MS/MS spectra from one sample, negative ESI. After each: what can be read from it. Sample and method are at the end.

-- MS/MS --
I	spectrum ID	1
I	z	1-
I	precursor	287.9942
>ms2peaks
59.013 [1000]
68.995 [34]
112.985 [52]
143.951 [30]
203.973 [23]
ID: By mass alone: 59.013 C2H3O2-. Tentative formulas, best first: C8H8N3O5P2- 0.41. Elutes at 520 s. CE 35.

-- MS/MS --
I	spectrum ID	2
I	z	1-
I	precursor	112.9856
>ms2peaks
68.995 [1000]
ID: [M-H]- of C2HF3O2, probably Trifluoroacetic acid, O=C(O)C(F)(F)F. Likely class: Carboxylic acids and derivatives. Elutes at 525 s. CE 35.
Assigned peaks: 68.995 CF3-
Candidates for C2HF3O2 [M-H]-, with the chance of each: Trifluoroacetic acid, O=C(O)C(F)(F)F, p=0.76 | none of these, p=0.24

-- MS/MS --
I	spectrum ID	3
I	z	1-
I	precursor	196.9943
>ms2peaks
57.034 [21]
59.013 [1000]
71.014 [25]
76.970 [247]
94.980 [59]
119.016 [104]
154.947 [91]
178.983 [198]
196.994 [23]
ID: Neutral losses: H2O to 178.983. Tentative formulas, best first: C5H9O4S2- 0.74. If right, neutral C5H10O4S2, [M-H]-. Under C5H9O4S2-: fragment formulas: 178.983 C5H7O3S2-, 154.947 C2H3O4S2-, 119.016 C4H7O2S-, 94.980 CH3O3S-, 76.970 CHO2S-, 59.013 C2H3O2-. Elutes at 523 s. CE 35.

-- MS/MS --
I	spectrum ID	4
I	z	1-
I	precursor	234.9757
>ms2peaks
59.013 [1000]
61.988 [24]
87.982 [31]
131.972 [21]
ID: By mass alone: 59.013 C2H3O2-. Tentative formulas, best first: C6H4ClN2O6- 0.24. Elutes at 521 s. CE 35.

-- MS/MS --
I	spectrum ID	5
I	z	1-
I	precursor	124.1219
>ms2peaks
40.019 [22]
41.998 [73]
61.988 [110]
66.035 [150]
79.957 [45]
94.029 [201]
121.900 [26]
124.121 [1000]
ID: No confident match or formula. Elutes at 523 s. CE 35.

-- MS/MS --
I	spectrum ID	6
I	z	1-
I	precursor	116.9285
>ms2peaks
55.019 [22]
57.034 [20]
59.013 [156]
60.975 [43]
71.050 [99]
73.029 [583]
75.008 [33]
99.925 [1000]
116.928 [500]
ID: Unassigned. Elutes at 523 s. CE 35.

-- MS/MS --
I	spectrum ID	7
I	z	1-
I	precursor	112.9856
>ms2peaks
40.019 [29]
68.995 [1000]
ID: [M-H]- of C2HF3O2; a weak lead is Trifluoroacetic acid, O=C(O)C(F)(F)F or something close to it. Elutes at 521 s. CE 35.
Assigned peaks: 68.995 CF3-
Candidates for C2HF3O2 [M-H]-, with the chance of each: Trifluoroacetic acid, O=C(O)C(F)(F)F, p=0.49 | none of these, p=0.51

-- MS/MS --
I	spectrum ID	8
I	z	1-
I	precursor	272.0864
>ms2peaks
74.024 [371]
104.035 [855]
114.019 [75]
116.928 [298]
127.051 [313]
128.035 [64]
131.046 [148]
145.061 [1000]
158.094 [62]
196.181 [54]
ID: By mass alone: 145.061 C5H9N2O3-, 128.035 C5H6NO3-, 127.051 C5H7N2O2-, 114.019 C4H4NO3-, 104.035 C3H6NO3-, 74.024 C2H4NO2-. Elutes at 516 s. CE 35.

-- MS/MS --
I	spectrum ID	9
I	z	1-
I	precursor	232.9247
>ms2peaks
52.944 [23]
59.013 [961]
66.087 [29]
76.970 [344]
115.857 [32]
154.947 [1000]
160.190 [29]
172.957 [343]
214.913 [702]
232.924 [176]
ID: Reads as inorganic or metal-containing ion. Elutes at 519 s. CE 35.

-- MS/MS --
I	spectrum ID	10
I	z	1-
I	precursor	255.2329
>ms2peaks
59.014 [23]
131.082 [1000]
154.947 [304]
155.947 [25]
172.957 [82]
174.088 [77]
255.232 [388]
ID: The ion is C16H31O2-. Much of the strong signal is not assigned to this ion. Elutes at 522 s. CE 35.

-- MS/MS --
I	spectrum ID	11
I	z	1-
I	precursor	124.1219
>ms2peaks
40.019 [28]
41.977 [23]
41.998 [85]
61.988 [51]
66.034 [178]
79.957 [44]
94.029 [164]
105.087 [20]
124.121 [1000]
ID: Unassigned. Elutes at 518 s. CE 35.

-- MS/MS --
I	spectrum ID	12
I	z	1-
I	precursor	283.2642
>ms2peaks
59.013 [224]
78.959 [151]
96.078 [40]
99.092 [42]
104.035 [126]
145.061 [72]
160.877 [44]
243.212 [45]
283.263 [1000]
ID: Likely formula C18H36O2 ([M-H]-, ion C18H35O2-). Elutes at 523 s. CE 35.

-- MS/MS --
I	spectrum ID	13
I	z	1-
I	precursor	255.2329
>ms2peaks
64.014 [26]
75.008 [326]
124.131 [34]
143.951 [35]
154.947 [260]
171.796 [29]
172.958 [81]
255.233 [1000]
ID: The ion is C16H31O2-. Elutes at 518 s. CE 35.

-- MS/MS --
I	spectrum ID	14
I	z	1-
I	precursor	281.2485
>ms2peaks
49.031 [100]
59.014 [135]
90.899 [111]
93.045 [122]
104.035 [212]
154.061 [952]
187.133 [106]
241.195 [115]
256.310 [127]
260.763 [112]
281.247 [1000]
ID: Best ion formula, uncertain: C18H33O2-. This scan alone may not settle the call. Much of the strong signal is not assigned to this ion. Elutes at 527 s. CE 35.

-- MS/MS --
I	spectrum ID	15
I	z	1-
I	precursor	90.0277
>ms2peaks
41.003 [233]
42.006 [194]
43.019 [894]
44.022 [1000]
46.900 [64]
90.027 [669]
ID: The ion is C3H5O3-. The selected precursor is its M+1 isotope peak. Elutes at 522 s. CE 35.

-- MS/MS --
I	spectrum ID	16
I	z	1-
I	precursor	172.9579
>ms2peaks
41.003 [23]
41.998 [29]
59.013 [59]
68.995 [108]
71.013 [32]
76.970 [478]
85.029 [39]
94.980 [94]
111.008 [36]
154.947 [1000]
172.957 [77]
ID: Reads as inorganic or metal-containing ion. Elutes at 519 s. CE 35.

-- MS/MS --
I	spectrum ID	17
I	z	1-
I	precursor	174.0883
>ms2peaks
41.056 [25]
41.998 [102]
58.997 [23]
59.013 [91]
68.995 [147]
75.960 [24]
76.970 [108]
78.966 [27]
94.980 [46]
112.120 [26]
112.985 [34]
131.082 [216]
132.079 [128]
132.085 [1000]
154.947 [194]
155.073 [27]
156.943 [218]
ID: Likely formula C6H13N3O3 ([M-H]-, ion C6H12N3O3-). Much of the strong signal is not assigned to this ion. Elutes at 521 s. CE 35.

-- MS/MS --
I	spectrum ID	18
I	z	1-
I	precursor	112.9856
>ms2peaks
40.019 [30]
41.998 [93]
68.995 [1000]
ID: [M-H]- of C2HF3O2; a weak lead is Trifluoroacetic acid, O=C(O)C(F)(F)F or something close to it. Elutes at 517 s. CE 35.
Assigned peaks: 68.995 CF3-
Candidates for C2HF3O2 [M-H]-, with the chance of each: Trifluoroacetic acid, O=C(O)C(F)(F)F, p=0.49 | none of these, p=0.51

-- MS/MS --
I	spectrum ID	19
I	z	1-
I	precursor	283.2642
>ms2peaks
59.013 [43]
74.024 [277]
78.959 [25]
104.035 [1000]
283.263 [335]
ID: The ion is C18H35O2-. Much of the strong signal is not assigned to this ion. Elutes at 519 s. CE 35.

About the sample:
Species: Homo sapiens
Acquired on: Thermo Orbitrap Fusion Lumos Tribrid
Method: HILIC negative
Material: bone marrow serum
Treatment: CD19 CAR T cell therapy
Time: day 28 after CAR T infusion
Clinical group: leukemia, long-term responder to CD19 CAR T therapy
This injection: outcome: Long-term responders
Project: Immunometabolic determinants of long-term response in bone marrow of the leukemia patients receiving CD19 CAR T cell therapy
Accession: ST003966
